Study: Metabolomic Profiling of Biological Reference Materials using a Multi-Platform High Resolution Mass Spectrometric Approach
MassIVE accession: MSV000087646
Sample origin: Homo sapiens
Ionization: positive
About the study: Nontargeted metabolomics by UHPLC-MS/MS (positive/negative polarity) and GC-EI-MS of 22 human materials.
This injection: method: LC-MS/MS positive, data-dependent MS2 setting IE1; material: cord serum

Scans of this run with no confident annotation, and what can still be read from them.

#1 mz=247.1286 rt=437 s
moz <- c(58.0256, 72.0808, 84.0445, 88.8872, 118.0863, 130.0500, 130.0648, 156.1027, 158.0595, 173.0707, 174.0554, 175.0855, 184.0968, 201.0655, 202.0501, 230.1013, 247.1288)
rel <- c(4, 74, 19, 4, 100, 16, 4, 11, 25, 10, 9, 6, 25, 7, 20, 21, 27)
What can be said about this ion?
Tentatively gamma-glutamylvaline, CC(C)C(NC(=O)CCC(N)C(=O)O)C(=O)O (C10H18N2O5, [M+H]+). Estimated probability 0.68.
Assigned peaks: 72.0808: C4H10N+; 84.0445: C4H6NO+; 118.0863: C5H12NO2+; 130.0500: C5H8NO3+; 130.0648: C9H8N+; 156.1027: C8H14NO2+ (loss of C2H5NO3); 158.0595: C10H8NO+ (loss of H11NO4); 184.0968: C9H14NO3+ (loss of CH5NO2); 230.1013: C10H16NO5+ (loss of NH3); 247.1288: precursor
Chance of each structure for C10H18N2O5 [M+H]+: gamma-glutamylvaline, CC(C)C(NC(=O)CCC(N)C(=O)O)C(=O)O 0.68; 2-amino-5-[[(1S)-1-carboxybutyl]amino]-5-oxopentanoic acid, CCCC(NC(=O)CCC(N)C(=O)O)C(=O)O 0.04; none of these 0.28

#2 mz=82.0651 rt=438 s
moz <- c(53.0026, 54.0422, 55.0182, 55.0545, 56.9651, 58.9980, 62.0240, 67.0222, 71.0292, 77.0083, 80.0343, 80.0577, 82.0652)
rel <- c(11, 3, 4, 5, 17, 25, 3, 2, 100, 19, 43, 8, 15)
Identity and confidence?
Composition C5H8N+; not identified further. Another ion of the same compound would help confirm this. Some main peaks are unassigned, so the spectrum may be mixed.

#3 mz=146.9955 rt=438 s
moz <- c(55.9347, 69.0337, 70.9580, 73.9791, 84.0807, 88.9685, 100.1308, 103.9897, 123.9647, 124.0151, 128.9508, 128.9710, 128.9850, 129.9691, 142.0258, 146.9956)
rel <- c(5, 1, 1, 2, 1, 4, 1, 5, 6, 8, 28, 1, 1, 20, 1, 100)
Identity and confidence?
Composition C4H4ClN2O2+; not identified further.

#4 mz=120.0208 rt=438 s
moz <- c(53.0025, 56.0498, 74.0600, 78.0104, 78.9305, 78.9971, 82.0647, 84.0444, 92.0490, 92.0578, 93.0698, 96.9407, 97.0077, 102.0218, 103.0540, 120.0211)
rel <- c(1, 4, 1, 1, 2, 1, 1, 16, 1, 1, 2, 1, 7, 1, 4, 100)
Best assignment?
Tentative composition C5H7KN+. Another ion of the same compound would help confirm this.

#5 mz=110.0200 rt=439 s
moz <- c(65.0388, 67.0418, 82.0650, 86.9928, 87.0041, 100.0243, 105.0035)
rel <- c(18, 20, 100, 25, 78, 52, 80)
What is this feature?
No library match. No confident formula. Small ions: 65.0388 C5H5+.

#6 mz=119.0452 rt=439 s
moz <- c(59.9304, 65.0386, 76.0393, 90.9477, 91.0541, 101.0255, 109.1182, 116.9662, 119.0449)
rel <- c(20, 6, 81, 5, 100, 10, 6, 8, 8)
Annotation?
C3H7N2O3+; most likely C3H6N2O3 as [M+H]+. No structure assigned.

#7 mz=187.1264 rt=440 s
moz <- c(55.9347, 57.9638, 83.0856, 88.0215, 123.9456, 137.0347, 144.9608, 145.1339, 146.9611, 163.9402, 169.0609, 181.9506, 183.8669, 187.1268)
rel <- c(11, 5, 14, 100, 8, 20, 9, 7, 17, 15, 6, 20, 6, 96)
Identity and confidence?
Tentatively 3-cyclohexyl-1,1-dimethylthiourea, CN(C)C(=S)NC1CCCCC1 (C9H18N2S, [M+H]+). A better scan would help confirm this. Estimated probability 0.53.
Assigned peaks: 83.0856: C6H11+; 88.0215: C3H6NS+ (loss of C6H13N); 187.1268: precursor
Chance of each structure for C9H18N2S [M+H]+: 3-cyclohexyl-1,1-dimethylthiourea, CN(C)C(=S)NC1CCCCC1 0.53; none of these 0.47

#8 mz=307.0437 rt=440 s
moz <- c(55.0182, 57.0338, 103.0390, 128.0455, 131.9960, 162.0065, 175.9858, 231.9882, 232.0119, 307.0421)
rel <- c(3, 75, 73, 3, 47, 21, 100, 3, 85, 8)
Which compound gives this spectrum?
Tentative composition C10H12KN4O5+. Another ion of the same compound would help confirm this. Estimated probability 0.51.
Assigned peaks: 57.0338: C3H5O+; 103.0390: C4H7O3+; 131.9960: C4H3KN3+; 162.0065: C5H5KN3O+; 175.9858: C5H3KN3O2+; 232.0119: C8H7KN3O3+ (loss of C2H5NO2); 307.0421: precursor
